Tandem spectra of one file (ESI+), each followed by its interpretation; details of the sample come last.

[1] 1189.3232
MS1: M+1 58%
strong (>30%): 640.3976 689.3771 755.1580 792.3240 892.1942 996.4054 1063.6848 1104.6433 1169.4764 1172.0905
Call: Best ion formula, uncertain: C54H61O30+. A better scan would help confirm this. Much of the strong signal is not assigned to this ion. Retention time: 46.6 min. Energy setting: 35.

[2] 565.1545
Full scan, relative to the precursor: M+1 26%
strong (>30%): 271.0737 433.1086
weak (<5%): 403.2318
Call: Best ion formula, uncertain: C26H29O14+. A better scan would help confirm this. Retention time: 46.7 min. Energy setting: 35.

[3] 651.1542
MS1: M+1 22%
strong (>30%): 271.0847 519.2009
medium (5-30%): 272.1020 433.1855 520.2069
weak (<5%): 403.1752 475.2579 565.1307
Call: Composition C29H31O17+; not identified further. A better scan would help confirm this. Much of the strong signal is not assigned to this ion. Retention time: 48.3 min. Energy setting: 35.

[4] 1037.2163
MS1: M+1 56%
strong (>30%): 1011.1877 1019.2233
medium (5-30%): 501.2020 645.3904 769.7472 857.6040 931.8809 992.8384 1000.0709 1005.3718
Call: Best ion formula, uncertain: C48H45O26+. A better scan would help confirm this. Much of the strong signal is not assigned to this ion. Retention time: 50.0 min. Energy setting: 35.

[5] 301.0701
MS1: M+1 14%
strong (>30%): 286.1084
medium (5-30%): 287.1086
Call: Best ion formula, uncertain: C16H13O6+. A better scan would help confirm this. Much of the strong signal is not assigned to this ion. Retention time: 49.0 min. Energy setting: 35.

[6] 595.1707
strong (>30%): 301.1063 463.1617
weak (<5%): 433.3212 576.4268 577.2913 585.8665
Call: Tentative formulas, best first: C33H27N2O9+ (score 0.10, explains 62%). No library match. The spectrum may be mixed. Retention time: 47.0 min. Energy setting: 35.

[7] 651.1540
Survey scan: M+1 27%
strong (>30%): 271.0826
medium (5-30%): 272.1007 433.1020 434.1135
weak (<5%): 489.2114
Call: Best ion formula, uncertain: C29H31O17+. A better scan would help confirm this. Retention time: 46.8 min. Energy setting: 35.

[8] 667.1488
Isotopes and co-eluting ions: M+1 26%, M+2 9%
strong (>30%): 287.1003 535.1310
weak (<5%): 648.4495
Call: Tentative formulas, best first: C23H32N4O17P+ (score 0.26, explains 84%). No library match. Retention time: 46.3 min. Energy setting: 35.

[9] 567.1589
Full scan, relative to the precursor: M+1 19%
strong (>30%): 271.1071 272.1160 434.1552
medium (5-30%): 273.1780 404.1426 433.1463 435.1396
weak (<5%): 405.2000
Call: Tentative formulas, best first: C26H28N2NaO11+ (score 0.33, explains 94%). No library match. Retention time: 46.3 min. Energy setting: 35.

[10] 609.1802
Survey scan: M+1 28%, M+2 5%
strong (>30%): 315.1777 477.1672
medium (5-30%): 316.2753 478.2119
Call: Best ion formula, uncertain: C28H33O15+. A better scan would help confirm this. Retention time: 49.8 min. Energy setting: 35.

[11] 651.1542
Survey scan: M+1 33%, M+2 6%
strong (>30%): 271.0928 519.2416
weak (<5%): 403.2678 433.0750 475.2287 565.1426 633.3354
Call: Composition C29H31O17+; not identified further. A better scan would help confirm this. Much of the strong signal is not assigned to this ion. Retention time: 51.1 min. Energy setting: 35.

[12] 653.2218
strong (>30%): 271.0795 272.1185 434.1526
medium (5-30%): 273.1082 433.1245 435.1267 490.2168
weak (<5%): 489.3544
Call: Tentative formulas, best first: C33H34N4NaO9+ (score 0.10, explains 96%). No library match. The spectrum may be mixed. Retention time: 46.9 min. Energy setting: 35.

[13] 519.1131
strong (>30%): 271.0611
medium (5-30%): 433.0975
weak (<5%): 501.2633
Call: Best ion formula, uncertain: C24H23O13+. A better scan would help confirm this. (p = 0.76) The spectrum may be mixed. Retention time: 47.8 min. Energy setting: 35.
Candidates, with the chance of each: Malonylgenistin, O=C(O)CC(=O)OCC1OC(Oc2cc(O)c3c(=O)c(-c4ccc(O)cc4)coc3c2)C(O)C(O)C1O as [M+H]+ (0.13); O=C(O)CC(=O)OCC1OC(Oc2cc(O)c3c(=O)cc(-c4ccc(O)cc4)oc3c2)C(O)C(O)C1O as [M+H]+ (0.07); Pelargonidin 3-O-(6-O-malonyl-glucoside), O=C(O)CC(=O)OCC1OC(Oc2cc3c(O)cc(O)cc3[o+]c2-c2ccc(O)cc2)C(O)C(O)C1O as [M]+ (0.06); none of these (0.74)
Peak assignments: 271.0611: C15H11O5+

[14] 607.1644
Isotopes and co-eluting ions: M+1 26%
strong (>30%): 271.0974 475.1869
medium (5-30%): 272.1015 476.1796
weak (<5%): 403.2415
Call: Best ion formula, uncertain: C28H31O15+. A better scan would help confirm this. Much of the strong signal is not assigned to this ion. Retention time: 51.7 min. Energy setting: 35.

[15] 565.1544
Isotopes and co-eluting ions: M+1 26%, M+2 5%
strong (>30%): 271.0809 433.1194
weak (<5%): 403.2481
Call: Best ion formula, uncertain: C26H29O14+. A better scan would help confirm this. (p = 0.88). Retention time: 46.7 min. Energy setting: 35.
Candidates for C26H28O14 [M+H]+, with the chance of each: CC(=O)OCC1OC(OC2=CC(=O)c3c(O)c(C)c(C)c(O)c3C2=O)C(OC(C)=O)C(OC(C)=O)C1OC(C)=O (0.15); none of these (0.85)
Peak assignments: 271.0809: C12H15O7+

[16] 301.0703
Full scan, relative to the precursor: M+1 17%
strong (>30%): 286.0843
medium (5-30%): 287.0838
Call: Best ion formula, uncertain: C16H13O6+. A better scan would help confirm this. Much of the strong signal is not assigned to this ion. Retention time: 46.6 min. Energy setting: 35.

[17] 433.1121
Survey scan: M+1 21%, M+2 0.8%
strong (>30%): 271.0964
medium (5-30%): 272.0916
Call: Best ion formula, uncertain: C21H21O10+. Possibly formed in the source. (p = 0.71). Retention time: 47.3 min. Energy setting: 35.
Peak assignments: 271.0964: C16H15O4+

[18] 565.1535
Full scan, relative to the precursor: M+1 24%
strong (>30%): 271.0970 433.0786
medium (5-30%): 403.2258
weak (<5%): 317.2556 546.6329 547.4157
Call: Best ion formula, uncertain: C26H29O14+. A better scan would help confirm this. (p = 0.77). Retention time: 49.3 min. Energy setting: 35.
Peak assignments: 271.0970: C16H15O4+; 433.0786: C20H17O11+

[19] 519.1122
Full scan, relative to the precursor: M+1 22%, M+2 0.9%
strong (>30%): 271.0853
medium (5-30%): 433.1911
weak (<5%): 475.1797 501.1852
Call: Best ion formula, uncertain: C24H23O13+. A better scan would help confirm this. Much of the strong signal is not assigned to this ion. Retention time: 50.3 min. Energy setting: 35.

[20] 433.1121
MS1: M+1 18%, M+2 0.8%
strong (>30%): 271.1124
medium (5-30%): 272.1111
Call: Best ion formula, uncertain: C21H21O10+. Possibly formed in the source. (p = 0.71). Retention time: 47.3 min. Energy setting: 35.

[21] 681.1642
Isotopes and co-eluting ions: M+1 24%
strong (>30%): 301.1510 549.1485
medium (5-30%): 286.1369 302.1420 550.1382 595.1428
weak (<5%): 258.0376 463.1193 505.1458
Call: Best ion formula, uncertain: C30H33O18+. A better scan would help confirm this. Retention time: 48.8 min. Energy setting: 35.

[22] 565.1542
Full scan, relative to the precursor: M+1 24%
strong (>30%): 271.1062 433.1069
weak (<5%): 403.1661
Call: Best ion formula, uncertain: C26H29O14+. A better scan would help confirm this. Much of the strong signal is not assigned to this ion. Retention time: 46.1 min. Energy setting: 35.

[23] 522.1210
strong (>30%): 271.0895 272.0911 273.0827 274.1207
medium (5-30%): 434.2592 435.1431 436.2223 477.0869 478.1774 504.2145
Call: Tentative formulas, best first: C19H28N3O10S2+ (score 0.53, explains 71%). If C19H28N3O10S2+: peaks explained: 435.1431 C17H27N2O9S+, 271.0895 C15H15N2OS+. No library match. The spectrum may be mixed. Retention time: 50.1 min. Energy setting: 35.

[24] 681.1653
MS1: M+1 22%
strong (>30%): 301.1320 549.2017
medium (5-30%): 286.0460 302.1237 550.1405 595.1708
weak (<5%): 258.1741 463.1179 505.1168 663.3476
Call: Best ion formula, uncertain: C30H33O18+. A better scan would help confirm this. Much of the strong signal is not assigned to this ion. Retention time: 49.3 min. Energy setting: 35.

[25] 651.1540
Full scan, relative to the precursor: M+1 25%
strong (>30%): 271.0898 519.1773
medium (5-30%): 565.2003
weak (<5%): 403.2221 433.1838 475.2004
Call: Composition C29H31O17+; not identified further. A better scan would help confirm this. Much of the strong signal is not assigned to this ion. Retention time: 51.6 min. Energy setting: 35.

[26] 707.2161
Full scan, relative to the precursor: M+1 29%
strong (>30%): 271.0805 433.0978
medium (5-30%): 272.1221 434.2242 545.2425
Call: Best ion formula, uncertain: C33H39O17+. A better scan would help confirm this. (p = 0.83). Retention time: 50.3 min. Energy setting: 35.
Peak assignments: 271.0805: C12H15O7+; 433.0978: C17H21O13+

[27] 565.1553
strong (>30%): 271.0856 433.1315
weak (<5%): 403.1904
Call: Best ion formula, uncertain: C26H29O14+. A better scan would help confirm this. Much of the strong signal is not assigned to this ion. The spectrum may be mixed. Retention time: 48.2 min. Energy setting: 35.

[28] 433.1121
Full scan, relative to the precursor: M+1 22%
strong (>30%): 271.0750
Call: Best ion formula, uncertain: C21H21O10+. Possibly formed in the source. (p = 0.71). Retention time: 47.2 min. Energy setting: 35.
Peak assignments: 271.0750: C19H11O2+

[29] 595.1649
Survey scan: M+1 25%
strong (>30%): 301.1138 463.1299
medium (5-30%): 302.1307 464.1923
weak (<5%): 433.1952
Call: Best ion formula, uncertain: C27H31O15+. A better scan would help confirm this. (p = 0.90). Retention time: 46.5 min. Energy setting: 35.
Peak assignments: 301.1138: C10H21O10+; 302.1307: C21H18O2+•

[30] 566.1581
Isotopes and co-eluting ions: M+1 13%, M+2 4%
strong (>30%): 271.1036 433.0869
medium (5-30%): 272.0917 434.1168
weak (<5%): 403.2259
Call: Best ion formula, uncertain: C26H29O14+. The selected precursor is its M+1 isotope peak. (p = 0.87). Retention time: 46.7 min. Energy setting: 35.

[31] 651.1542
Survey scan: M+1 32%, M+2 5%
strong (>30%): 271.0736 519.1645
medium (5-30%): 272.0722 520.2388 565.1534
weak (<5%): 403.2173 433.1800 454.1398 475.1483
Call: Composition C29H31O17+; not identified further. A better scan would help confirm this. Retention time: 50.0 min. Energy setting: 35.

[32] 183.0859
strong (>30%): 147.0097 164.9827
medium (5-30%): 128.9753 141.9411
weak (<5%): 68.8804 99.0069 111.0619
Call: Best ion formula, uncertain: C6H15O6+. A better scan would help confirm this. Much of the strong signal is not assigned to this ion. Retention time: 46.2 min. Energy setting: 35.

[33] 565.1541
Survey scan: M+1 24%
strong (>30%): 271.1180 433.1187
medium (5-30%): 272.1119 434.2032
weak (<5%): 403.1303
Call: Best ion formula, uncertain: C26H29O14+. A better scan would help confirm this. (p = 0.90). Retention time: 46.2 min. Energy setting: 35.
Candidates, with the chance of each: Apiin, O=c1cc(-c2ccc(O)cc2)oc2cc(OC3OC(CO)C(O)C(O)C3OC3OCC(O)(CO)C3O)cc(O)c12 as [M+H]+ (0.21); Pelargonidin 3-lathyroside, OCC1OC(Oc2cc3c(O)cc(O)cc3[o+]c2-c2ccc(O)cc2)C(OC2OCC(O)C(O)C2O)C(O)C1O as [M]+ (0.04); none of these (0.75)
Peak assignments: 271.1180: C13H19O6+

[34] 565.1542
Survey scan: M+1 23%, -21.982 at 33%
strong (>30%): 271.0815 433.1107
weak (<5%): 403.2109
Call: Best ion formula, uncertain: C26H29O14+. (p = 0.72). Retention time: 47.2 min. Energy setting: 35.
Peak assignments: 271.0815: C12H15O7+

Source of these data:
Listed for the study as a whole: Petroselinum crispum, blank sample
Mass spectrometer: LTQ-FT (Thermo Fisher Scientific)
Sample: cultivar: Paramount; treatment: cultivation shelf grown; organism: Petroselinum crispum; tissue: root
Project: LC-MS analysis of parsley
